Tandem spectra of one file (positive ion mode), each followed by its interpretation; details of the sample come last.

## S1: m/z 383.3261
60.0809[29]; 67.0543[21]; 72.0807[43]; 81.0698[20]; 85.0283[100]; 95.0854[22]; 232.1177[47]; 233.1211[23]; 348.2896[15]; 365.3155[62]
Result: C22H43N2O3+; most likely C22H42N2O3 as [M+H]+. No structure assigned. This scan alone may not settle the call. Confidence 0.90. Observed at 340 s.
Assigned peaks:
- m/z 365.3155 C22H41N2O2+ (H2O lost)
- m/z 348.2896 C22H38NO2+ (H2O + NH3 lost)
- m/z 95.0854 C7H11+
- m/z 85.0283 C4H5O2+
- m/z 81.0698 C6H9+
- m/z 72.0807 C4H10N+
- m/z 67.0543 C5H7+
- m/z 60.0809 C3H10N+

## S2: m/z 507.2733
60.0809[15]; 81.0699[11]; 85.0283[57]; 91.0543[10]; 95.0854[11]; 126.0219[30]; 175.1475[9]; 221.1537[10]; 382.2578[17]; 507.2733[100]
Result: C23H43N2O8S+; most likely C23H42N2O8S as [M+H]+. No structure assigned. Confidence 0.74. Observed at 289 s.
Assigned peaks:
- m/z 507.2733 precursor
- m/z 382.2578 C21H36NO5+ (C2H7NO3S lost)
- m/z 221.1537 C14H21O2+
- m/z 175.1475 C13H19+
- m/z 126.0219 C2H8NO3S+
- m/z 95.0854 C7H11+
- m/z 91.0543 C7H7+
- m/z 85.0283 C4H5O2+
- m/z 81.0699 C6H9+
- m/z 60.0809 C3H10N+
Candidates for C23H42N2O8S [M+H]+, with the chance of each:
- C[N+](C)(C)CC(CC(=O)[O-])OC(=O)CCCCCCCC=CCCCC(=O)NCCS(=O)(=O)O (in silico) (0.11)
- something else (0.89)

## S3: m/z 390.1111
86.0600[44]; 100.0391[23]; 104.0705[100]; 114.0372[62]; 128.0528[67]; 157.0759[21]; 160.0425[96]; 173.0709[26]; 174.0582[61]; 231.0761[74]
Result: Best ion formula, uncertain: C18H20N3O5S+. Confidence 0.53. Observed at 294 s.
Assigned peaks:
- m/z 231.0761 C12H11N2O3+ (C6H9NO2S lost)
- m/z 174.0582 C7H12NO2S+
- m/z 173.0709 C10H9N2O+
- m/z 160.0425 C6H10NO2S+
- m/z 157.0759 C10H9N2+
- m/z 128.0528 C6H10NS+
- m/z 114.0372 C5H8NS+
- m/z 104.0705 C4H10NO2+
- m/z 100.0391 C4H6NO2+
- m/z 86.0600 C4H8NO+

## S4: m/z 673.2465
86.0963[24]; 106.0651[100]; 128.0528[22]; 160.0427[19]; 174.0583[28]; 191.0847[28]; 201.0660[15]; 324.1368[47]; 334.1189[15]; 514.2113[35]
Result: [M+H]+ of C31H40N6O7S2; a weak lead is CC1(C)SC(CNC(=O)C(NC(=O)C(NC(=O)C(N)c2ccccc2)C2NC(C(=O)O)C(C)(C)S2)c2ccccc2)NC1C(=O)O or something close to it. Likely class: Carboxylic acids and derivatives. Confidence 0.52. Observed at 272 s.
Assigned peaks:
- m/z 514.2113 C25H32N5O5S+ (C6H9NO2S lost)
- m/z 174.0583 C7H12NO2S+
- m/z 160.0427 C6H10NO2S+
- m/z 128.0528 C6H10NS+
- m/z 106.0651 C7H8N+
- m/z 86.0963 C5H12N+
Candidates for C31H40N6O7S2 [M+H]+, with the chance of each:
- CC1(C)SC(CNC(=O)C(NC(=O)C(NC(=O)C(N)c2ccccc2)C2NC(C(=O)O)C(C)(C)S2)c2ccccc2)NC1C(=O)O (0.41)
- something else (0.59)

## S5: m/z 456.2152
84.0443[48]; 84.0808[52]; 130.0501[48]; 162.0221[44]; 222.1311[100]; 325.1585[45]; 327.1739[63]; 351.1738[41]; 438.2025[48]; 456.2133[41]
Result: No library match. Tentative formulas, best first: C21H34N3O6S+ 0.32. Precursor loses C5H7NO3 to 327.1739. By mass alone: 130.0501 C5H8NO3+, 84.0808 C5H10N+, 84.0443 C4H6NO+. Observed at 308 s.

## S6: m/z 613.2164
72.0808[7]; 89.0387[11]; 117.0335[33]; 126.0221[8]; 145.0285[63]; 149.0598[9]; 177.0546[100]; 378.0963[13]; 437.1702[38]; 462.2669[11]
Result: Best ion formula, uncertain: C34H33N2O9+. Confidence 0.63. Observed at 335 s.
Assigned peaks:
- m/z 437.1702 C24H25N2O6+ (C10H8O3 lost)
- m/z 378.0963 C21H16NO6+
- m/z 177.0546 C10H9O3+
- m/z 149.0598 C9H9O2+
- m/z 145.0285 C9H5O2+
- m/z 117.0335 C8H5O+
- m/z 89.0387 C7H5+
- m/z 72.0808 C4H10N+

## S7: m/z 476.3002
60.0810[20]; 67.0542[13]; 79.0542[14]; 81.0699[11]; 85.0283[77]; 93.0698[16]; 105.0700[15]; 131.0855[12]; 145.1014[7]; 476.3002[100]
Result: Tentatively the lipid CAR 20:6;O2 (C27H41NO6, [M+H]+). Confidence 0.70. Observed at 345 s.
Assigned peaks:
- m/z 476.3002 precursor
- m/z 145.1014 C11H13+
- m/z 131.0855 C10H11+
- m/z 105.0700 C8H9+
- m/z 93.0698 C7H9+
- m/z 85.0283 C4H5O2+
- m/z 81.0699 C6H9+
- m/z 79.0542 C6H7+
- m/z 67.0542 C5H7+
- m/z 60.0810 C3H10N+

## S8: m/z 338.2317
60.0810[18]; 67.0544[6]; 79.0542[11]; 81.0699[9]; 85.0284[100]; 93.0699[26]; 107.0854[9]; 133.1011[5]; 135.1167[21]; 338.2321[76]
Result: C19H32NO4+; most likely C19H31NO4 as [M+H]+. No structure assigned. Confidence 0.79. Observed at 324 s.
Assigned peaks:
- m/z 338.2321 precursor
- m/z 135.1167 C10H15+
- m/z 133.1011 C10H13+
- m/z 107.0854 C8H11+
- m/z 93.0699 C7H9+
- m/z 85.0284 C4H5O2+
- m/z 81.0699 C6H9+
- m/z 79.0542 C6H7+
- m/z 67.0544 C5H7+
- m/z 60.0810 C3H10N+

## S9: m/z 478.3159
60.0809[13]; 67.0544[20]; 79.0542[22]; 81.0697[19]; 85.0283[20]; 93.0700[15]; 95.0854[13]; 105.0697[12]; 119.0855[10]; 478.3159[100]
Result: Tentatively the lipid CAR 20:5;O2 (C27H43NO6, [M+H]+). Confidence 0.78. Observed at 358 s.
Assigned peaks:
- m/z 478.3159 precursor
- m/z 119.0855 C9H11+
- m/z 105.0697 C8H9+
- m/z 95.0854 C7H11+
- m/z 93.0700 C7H9+
- m/z 85.0283 C4H5O2+
- m/z 81.0697 C6H9+
- m/z 79.0542 C6H7+
- m/z 67.0544 C5H7+
- m/z 60.0809 C3H10N+

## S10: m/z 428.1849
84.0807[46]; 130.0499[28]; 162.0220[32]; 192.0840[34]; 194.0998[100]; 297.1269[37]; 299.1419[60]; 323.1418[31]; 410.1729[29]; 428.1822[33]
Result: Best ion formula, uncertain: C19H30N3O6S+. Confidence 0.70. Observed at 276 s.
Assigned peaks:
- m/z 428.1822 precursor
- m/z 410.1729 C19H28N3O5S+ (H2O lost)
- m/z 323.1418 C16H23N2O3S+ (C3H7NO3 lost)
- m/z 299.1419 C14H23N2O3S+ (C5H7NO3 lost)
- m/z 297.1269 C14H21N2O3S+ (C5H9NO3 lost)
- m/z 194.0998 C11H16NS+
- m/z 192.0840 C11H14NS+
- m/z 162.0220 C5H8NO3S+
- m/z 130.0499 C5H8NO3+
- m/z 84.0807 C5H10N+

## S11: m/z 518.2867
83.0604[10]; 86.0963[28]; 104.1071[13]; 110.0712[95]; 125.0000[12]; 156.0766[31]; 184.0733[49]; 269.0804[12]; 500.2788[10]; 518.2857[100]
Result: Best ion formula, uncertain: C23H46NNaO8P+. Another ion of the same compound would help confirm this. Confidence 0.53. Observed at 297 s.
Assigned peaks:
- m/z 518.2857 precursor
- m/z 104.1071 C5H14NO+
- m/z 86.0963 C5H12N+

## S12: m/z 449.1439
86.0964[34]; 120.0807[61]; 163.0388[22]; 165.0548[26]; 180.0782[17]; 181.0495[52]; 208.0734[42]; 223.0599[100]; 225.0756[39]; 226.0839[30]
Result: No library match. Formula: undetermined. By mass alone: 120.0807 C8H10N+, 86.0964 C5H12N+. Observed at 284 s.

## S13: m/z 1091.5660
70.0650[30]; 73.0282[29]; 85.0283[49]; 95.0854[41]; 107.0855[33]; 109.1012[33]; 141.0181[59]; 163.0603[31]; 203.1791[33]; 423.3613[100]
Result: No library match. Formula: undetermined. By mass alone: 163.0603 C6H11O5+, 141.0181 C6H5O4+, 109.1012 C8H13+, 107.0855 C8H11+, 95.0854 C7H11+, 85.0283 C4H5O2+, 73.0282 C3H5O2+, 70.0650 C4H8N+. Observed at 304 s.

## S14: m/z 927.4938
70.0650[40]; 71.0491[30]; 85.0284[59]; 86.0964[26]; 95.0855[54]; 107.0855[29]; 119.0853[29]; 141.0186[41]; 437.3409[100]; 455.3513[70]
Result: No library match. Formula: undetermined. By mass alone: 141.0186 C6H5O4+, 119.0853 C9H11+, 107.0855 C8H11+, 95.0855 C7H11+, 86.0964 C5H12N+, 85.0284 C4H5O2+, 71.0491 C4H7O+, 70.0650 C4H8N+. Observed at 324 s.

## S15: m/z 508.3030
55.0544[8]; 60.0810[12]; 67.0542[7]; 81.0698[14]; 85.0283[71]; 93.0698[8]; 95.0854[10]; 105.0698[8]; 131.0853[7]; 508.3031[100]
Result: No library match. Tentative formulas, best first: C24H47NO8P+ 0.51. Assuming C24H47NO8P+: main product ions: 131.0853 C10H11+, 105.0698 C8H9+, 95.0854 C7H11+, 93.0698 C7H9+, 85.0283 C4H5O2+, 81.0698 C6H9+, 67.0542 C5H7+, 60.0810 C3H10N+, 55.0544 C4H7+. Observed at 321 s.

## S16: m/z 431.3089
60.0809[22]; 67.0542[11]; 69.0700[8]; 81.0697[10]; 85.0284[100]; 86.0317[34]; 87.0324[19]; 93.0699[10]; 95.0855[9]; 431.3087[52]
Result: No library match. Formula: undetermined. By mass alone: 95.0855 C7H11+, 93.0699 C7H9+, 85.0284 C4H5O2+, 81.0697 C6H9+, 69.0700 C5H9+, 67.0542 C5H7+, 60.0809 C3H10N+. Observed at 335 s.

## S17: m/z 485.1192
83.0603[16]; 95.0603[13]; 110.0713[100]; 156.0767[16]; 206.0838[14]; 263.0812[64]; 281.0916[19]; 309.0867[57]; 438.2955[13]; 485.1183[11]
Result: Best ion formula, uncertain: C23H21N2O10+. This scan alone may not settle the call. Confidence 0.74. Observed at 274 s.
Assigned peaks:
- m/z 485.1183 precursor
- m/z 309.0867 C17H13N2O4+ (C6H8O6 lost)
- m/z 281.0916 C16H13N2O3+
- m/z 263.0812 C16H11N2O2+
- m/z 206.0838 C14H10N2+•
- m/z 95.0603 C5H7N2+
- m/z 83.0603 C4H7N2+

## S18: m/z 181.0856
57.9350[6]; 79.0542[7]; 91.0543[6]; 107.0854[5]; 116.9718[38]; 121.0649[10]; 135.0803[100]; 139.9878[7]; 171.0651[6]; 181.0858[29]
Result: C10H13O3+; most likely C10H12O3 as [M+H]+. No structure assigned. Confidence 0.82. Observed at 308 s.
Assigned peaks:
- m/z 181.0858 precursor
- m/z 135.0803 C9H11O+ (CH2O2 lost)
- m/z 121.0649 C8H9O+ (C2H4O2 lost)
- m/z 107.0854 C8H11+ (C2H2O3 lost)
- m/z 91.0543 C7H7+ (C3H6O3 lost)
- m/z 79.0542 C6H7+ (C4H6O3 lost)

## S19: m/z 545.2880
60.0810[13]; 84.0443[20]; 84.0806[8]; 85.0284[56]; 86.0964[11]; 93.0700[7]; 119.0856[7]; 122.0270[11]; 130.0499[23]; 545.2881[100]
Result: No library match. Tentative formulas, best first: C26H45N2O8S+ 0.28. By mass alone: 130.0499 C5H8NO3+, 119.0856 C9H11+, 93.0700 C7H9+, 86.0964 C5H12N+, 85.0284 C4H5O2+, 84.0806 C5H10N+, 84.0443 C4H6NO+, 60.0810 C3H10N+. Observed at 275 s.

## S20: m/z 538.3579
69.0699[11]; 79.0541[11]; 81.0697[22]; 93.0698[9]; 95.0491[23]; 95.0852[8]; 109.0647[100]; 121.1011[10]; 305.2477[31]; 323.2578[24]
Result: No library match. Formula: undetermined. By mass alone: 121.1011 C9H13+, 109.0647 C7H9O+, 95.0852 C7H11+, 95.0491 C6H7O+, 93.0698 C7H9+, 81.0697 C6H9+, 79.0541 C6H7+, 69.0699 C5H9+. Observed at 298 s.

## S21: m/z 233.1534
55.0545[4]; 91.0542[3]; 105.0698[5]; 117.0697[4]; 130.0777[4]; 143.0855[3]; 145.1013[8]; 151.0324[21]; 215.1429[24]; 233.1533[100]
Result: C15H21O2+; most likely C15H20O2 as [M+H]+. No structure assigned. Confidence 0.70. Observed at 342 s.
Assigned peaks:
- m/z 233.1533 precursor
- m/z 215.1429 C15H19O+ (H2O lost)
- m/z 145.1013 C11H13+ (C4H8O2 lost)
- m/z 143.0855 C11H11+ (C4H10O2 lost)
- m/z 130.0777 C10H10+•
- m/z 117.0697 C9H9+ (C6H12O2 lost)
- m/z 105.0698 C8H9+ (C7H12O2 lost)
- m/z 91.0542 C7H7+ (C8H14O2 lost)
- m/z 55.0545 C4H7+ (C11H14O2 lost)
Candidates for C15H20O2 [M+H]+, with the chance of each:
- Pterosin Z, Cc1cc2c(c(C)c1CCO)C(=O)C(C)(C)C2 (0.06)
- Cc1cc2c(c3c1CCOC3)CC(C)(C)C2O (0.05)
- Cystercorotone, Cc1cc2c(c(C)c1CCO)C(=O)C(C)C2C (0.03)
- something else (0.86)

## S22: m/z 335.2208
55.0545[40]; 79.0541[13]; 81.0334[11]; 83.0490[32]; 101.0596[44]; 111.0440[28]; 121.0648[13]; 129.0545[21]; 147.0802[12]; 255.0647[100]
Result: The ion is C20H31O4+. Confidence 0.97. Observed at 307 s.
Assigned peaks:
- m/z 147.0802 C10H11O+ (C10H20O3 lost)
- m/z 129.0545 C6H9O3+
- m/z 121.0648 C8H9O+
- m/z 111.0440 C6H7O2+
- m/z 101.0596 C5H9O2+
- m/z 83.0490 C5H7O+
- m/z 81.0334 C5H5O+
- m/z 79.0541 C6H7+
- m/z 55.0545 C4H7+
Candidates, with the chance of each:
- PGI2, CCCCCC(O)C=CC1C(O)CC2OC(=CCCCC(=O)O)CC21 as [M+H-H2O]+ (0.27)
- CCCCCC(O)C=CC1C(O)CC2COC(=CCCCC(=O)O)C21 as [M+H-H2O]+ (0.17)
- 6-keto-PGF1a, CCCCCC(O)C=CC1C(O)CC(O)C1CC(=O)CCCCC(=O)O as [M+H-2H2O]+ (0.05)
- something else (0.51)

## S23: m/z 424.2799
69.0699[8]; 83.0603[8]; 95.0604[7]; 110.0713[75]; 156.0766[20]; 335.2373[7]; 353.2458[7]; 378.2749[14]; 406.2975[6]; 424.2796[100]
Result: C22H38N3O5+; most likely C22H37N3O5 as [M+H]+. No structure assigned. Likely class: Carboxylic acids and derivatives. Confidence 0.89. Observed at 289 s.
Assigned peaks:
- m/z 424.2796 precursor
- m/z 378.2749 C21H36N3O3+ (CH2O2 lost)
- m/z 156.0766 C6H10N3O2+
- m/z 110.0713 C5H8N3+
- m/z 95.0604 C5H7N2+
- m/z 83.0603 C4H7N2+
- m/z 69.0699 C5H9+
Candidates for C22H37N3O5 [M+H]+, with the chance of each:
- O=C(O)CCCCCCCCCCCCCCC(=O)NC(Cc1cnc[nH]1)C(=O)O (in silico) (0.18)
- something else (0.82)

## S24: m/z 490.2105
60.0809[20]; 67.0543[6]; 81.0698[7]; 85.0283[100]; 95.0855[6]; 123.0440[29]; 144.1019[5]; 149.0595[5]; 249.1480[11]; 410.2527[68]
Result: C22H36NO9S+; most likely C22H35NO9S as [M+H]+. No structure assigned. Confidence 0.86. Observed at 288 s.
Assigned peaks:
- m/z 410.2527 C22H36NO6+ (SO3 lost)
- m/z 249.1480 C15H21O3+
- m/z 149.0595 C9H9O2+
- m/z 144.1019 C7H14NO2+
- m/z 123.0440 C7H7O2+
- m/z 95.0855 C7H11+
- m/z 85.0283 C4H5O2+
- m/z 81.0698 C6H9+
- m/z 67.0543 C5H7+
- m/z 60.0809 C3H10N+
Candidates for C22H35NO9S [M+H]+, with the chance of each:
- C[N+](C)(C)CC(CC(=O)[O-])OC(=O)CCCCCCCCc1ccc(O)c(OS(=O)(=O)O)c1 (in silico) (0.08)
- C[N+](C)(C)CC(CC(=O)[O-])OC(=O)CCCCCCCCc1cc(O)cc(OS(=O)(=O)O)c1 (in silico) (0.06)
- C[N+](C)(C)CC(CC(=O)[O-])OC(=O)CCCCCCCCc1ccc(OS(=O)(=O)O)c(O)c1 (in silico) (0.03)
- something else (0.83)

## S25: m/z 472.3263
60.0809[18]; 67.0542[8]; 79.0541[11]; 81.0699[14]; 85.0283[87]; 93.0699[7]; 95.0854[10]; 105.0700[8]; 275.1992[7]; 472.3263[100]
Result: C25H46NO7+; most likely C25H45NO7 as [M+H]+. No structure assigned. Likely class: Fatty Acyls. Confidence 0.96. Observed at 303 s.
Assigned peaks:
- m/z 472.3263 precursor
- m/z 105.0700 C8H9+
- m/z 95.0854 C7H11+
- m/z 93.0699 C7H9+
- m/z 85.0283 C4H5O2+
- m/z 81.0699 C6H9+
- m/z 79.0541 C6H7+
- m/z 67.0542 C5H7+
- m/z 60.0809 C3H10N+

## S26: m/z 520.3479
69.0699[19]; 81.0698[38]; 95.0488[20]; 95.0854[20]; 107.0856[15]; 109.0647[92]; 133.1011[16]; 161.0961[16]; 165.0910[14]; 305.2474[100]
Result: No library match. Formula: undetermined. By mass alone: 165.0910 C10H13O2+, 133.1011 C10H13+, 109.0647 C7H9O+, 107.0856 C8H11+, 95.0854 C7H11+, 95.0488 C6H7O+, 81.0698 C6H9+, 69.0699 C5H9+. Observed at 346 s.

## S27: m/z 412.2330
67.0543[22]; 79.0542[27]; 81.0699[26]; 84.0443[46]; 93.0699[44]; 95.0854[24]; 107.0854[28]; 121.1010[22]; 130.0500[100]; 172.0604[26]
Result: C21H34NO7+; most likely C21H33NO7 as [M+H]+. No structure assigned. Confidence 0.77. Observed at 331 s.
Assigned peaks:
- m/z 172.0604 C7H10NO4+
- m/z 130.0500 C5H8NO3+
- m/z 121.1010 C9H13+
- m/z 107.0854 C8H11+
- m/z 95.0854 C7H11+
- m/z 93.0699 C7H9+
- m/z 84.0443 C4H6NO+
- m/z 81.0699 C6H9+
- m/z 79.0542 C6H7+
- m/z 67.0543 C5H7+

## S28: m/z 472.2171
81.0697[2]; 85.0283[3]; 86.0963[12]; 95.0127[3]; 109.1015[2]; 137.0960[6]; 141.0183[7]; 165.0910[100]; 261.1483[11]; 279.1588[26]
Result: Likely alpha-CEHC glucuronide, Cc1c(C)c2c(c(C)c1OC1OC(C(=O)O)C(O)C(O)C1O)CCC(C)(CCC(=O)O)O2 or a close isomer (C22H30O10, [M+NH4]+). Confidence 0.76. Observed at 288 s.
Assigned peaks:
- m/z 279.1588 C16H23O4+ (C6H11NO6 lost)
- m/z 261.1483 C16H21O3+
- m/z 165.0910 C10H13O2+
- m/z 141.0183 C6H5O4+
- m/z 137.0960 C9H13O+
Candidates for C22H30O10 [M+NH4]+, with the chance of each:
- alpha-CEHC glucuronide, Cc1c(C)c2c(c(C)c1OC1OC(C(=O)O)C(O)C(O)C1O)CCC(C)(CCC(=O)O)O2 (0.29)
- something else (0.71)

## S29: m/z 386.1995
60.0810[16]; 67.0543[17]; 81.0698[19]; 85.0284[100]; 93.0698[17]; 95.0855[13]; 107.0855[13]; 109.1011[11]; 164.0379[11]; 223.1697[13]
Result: Best ion formula, uncertain: C19H32NO5S+. Another ion of the same compound would help confirm this. Confidence 0.73. Observed at 332 s.
Assigned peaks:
- m/z 223.1697 C14H23O2+ (C5H9NO3S lost)
- m/z 164.0379 C5H10NO3S+
- m/z 109.1011 C8H13+
- m/z 107.0855 C8H11+
- m/z 95.0855 C7H11+
- m/z 93.0698 C7H9+
- m/z 85.0284 C4H5O2+
- m/z 81.0698 C6H9+
- m/z 67.0543 C5H7+
- m/z 60.0810 C3H10N+

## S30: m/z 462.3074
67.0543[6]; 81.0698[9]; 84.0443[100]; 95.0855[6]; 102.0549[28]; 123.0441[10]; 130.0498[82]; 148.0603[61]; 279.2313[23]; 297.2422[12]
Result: C23H44NO8+; most likely C23H43NO8 as [M+H]+. No structure assigned. Confidence 0.78. Observed at 296 s.
Assigned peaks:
- m/z 297.2422 C18H33O3+ (C5H11NO5 lost)
- m/z 279.2313 C18H31O2+ (C5H13NO6 lost)
- m/z 148.0603 C5H10NO4+
- m/z 130.0498 C5H8NO3+
- m/z 123.0441 C7H7O2+
- m/z 102.0549 C4H8NO2+
- m/z 95.0855 C7H11+
- m/z 84.0443 C4H6NO+
- m/z 81.0698 C6H9+
- m/z 67.0543 C5H7+
Candidates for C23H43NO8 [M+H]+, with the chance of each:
- O=C(O)CCC(NC(=O)CCCCCCCC(O)C(O)CCCCCCCCO)C(=O)O (in silico) (0.15)
- something else (0.85)

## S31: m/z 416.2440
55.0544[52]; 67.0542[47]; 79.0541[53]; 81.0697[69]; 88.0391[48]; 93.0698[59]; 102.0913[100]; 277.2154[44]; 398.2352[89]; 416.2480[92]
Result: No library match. Formula: undetermined. By mass alone: 102.0913 C5H12NO+, 93.0698 C7H9+, 88.0391 C3H6NO2+, 81.0697 C6H9+, 79.0541 C6H7+, 67.0542 C5H7+, 55.0544 C4H7+. Observed at 305 s.

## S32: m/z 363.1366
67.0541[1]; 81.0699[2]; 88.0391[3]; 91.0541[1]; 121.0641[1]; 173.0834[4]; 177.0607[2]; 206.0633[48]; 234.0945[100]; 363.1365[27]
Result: Best ion formula, uncertain: C18H23N2O4S+. Confidence 0.82. Observed at 317 s.
Assigned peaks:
- m/z 363.1365 precursor
- m/z 234.0945 C13H16NOS+ (C5H7NO3 lost)
- m/z 206.0633 C11H12NOS+ (C7H11NO3 lost)

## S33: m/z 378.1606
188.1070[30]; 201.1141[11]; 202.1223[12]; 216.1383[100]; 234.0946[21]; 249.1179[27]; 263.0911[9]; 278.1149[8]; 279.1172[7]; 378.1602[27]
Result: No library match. Formula: undetermined. Precursor loses C5H7NO3 to 249.1179. Observed at 330 s.

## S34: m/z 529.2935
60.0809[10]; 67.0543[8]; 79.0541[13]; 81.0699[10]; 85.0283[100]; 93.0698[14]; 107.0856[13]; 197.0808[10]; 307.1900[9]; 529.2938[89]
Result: C26H45N2O7S+; most likely C26H41NO7S as [M+NH4]+. No structure assigned. Likely class: Steroids and steroid derivatives. This scan alone may not settle the call. Confidence 0.88. Observed at 340 s.
Assigned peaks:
- m/z 529.2938 precursor
- m/z 307.1900 C18H27O4+
- m/z 197.0808 C10H13O4+
- m/z 107.0856 C8H11+
- m/z 93.0698 C7H9+
- m/z 85.0283 C4H5O2+
- m/z 81.0699 C6H9+
- m/z 79.0541 C6H7+
- m/z 67.0543 C5H7+
- m/z 60.0809 C3H10N+

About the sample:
Source: Mus musculus
MS platform: Q Exactive
Preparation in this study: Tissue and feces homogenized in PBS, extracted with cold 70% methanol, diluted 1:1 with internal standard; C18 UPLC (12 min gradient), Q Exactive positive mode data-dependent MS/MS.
Extract: 70% methanol
Material: cecum
Title: BAAT knockout mouse metabolome
